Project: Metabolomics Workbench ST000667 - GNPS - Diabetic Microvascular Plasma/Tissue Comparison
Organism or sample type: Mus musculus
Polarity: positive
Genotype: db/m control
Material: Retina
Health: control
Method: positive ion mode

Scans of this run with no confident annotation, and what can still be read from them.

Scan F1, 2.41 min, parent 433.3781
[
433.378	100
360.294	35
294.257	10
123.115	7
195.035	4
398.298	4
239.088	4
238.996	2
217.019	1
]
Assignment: Best ion formula, uncertain: C27H49N2O2+. This scan alone may not settle the call.

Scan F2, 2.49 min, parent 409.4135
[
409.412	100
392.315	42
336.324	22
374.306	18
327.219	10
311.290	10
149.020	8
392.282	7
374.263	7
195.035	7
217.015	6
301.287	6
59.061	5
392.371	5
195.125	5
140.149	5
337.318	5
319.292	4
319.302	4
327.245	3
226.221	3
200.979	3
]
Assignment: Formula: undetermined. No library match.

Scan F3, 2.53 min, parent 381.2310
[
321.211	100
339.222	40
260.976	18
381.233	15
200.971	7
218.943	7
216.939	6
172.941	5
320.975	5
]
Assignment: Mass differences fit C2H2O to 339.222, C2H4O2 to 321.211. Formula: undetermined. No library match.

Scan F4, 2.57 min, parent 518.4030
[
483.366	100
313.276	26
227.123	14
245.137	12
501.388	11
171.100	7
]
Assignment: Best ion formula, uncertain: C28H56NO7+.
Peak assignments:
- m/z 313.276 C19H37O3+
- m/z 483.366 C28H51O6+

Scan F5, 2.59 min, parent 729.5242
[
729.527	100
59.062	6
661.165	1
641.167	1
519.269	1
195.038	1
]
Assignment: The ion is C39H73N2O10+. This ion alone may not settle the call.

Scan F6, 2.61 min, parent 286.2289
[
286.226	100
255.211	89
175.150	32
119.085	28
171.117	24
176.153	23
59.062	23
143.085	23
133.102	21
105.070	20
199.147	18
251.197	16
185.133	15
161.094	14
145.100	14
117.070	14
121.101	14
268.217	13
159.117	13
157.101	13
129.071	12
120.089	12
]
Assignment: Small ions: 171.117 C13H15+, 159.117 C12H15+, 157.101 C12H13+, 121.101 C9H13+, 119.085 C9H11+, 117.070 C9H9+, 105.070 C8H9+. Formula: undetermined. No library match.

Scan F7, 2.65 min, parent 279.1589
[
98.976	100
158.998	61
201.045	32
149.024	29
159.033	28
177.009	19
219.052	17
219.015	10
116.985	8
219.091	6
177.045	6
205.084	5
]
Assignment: Reads as calcium adduct ion (CaC10H27N2O4+).

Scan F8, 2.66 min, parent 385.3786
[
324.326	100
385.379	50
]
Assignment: Best ion formula, uncertain: C23H49N2O2+.
Peak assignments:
- m/z 324.326 C21H42NO+
- m/z 385.379 C23H49N2O2+ (precursor)
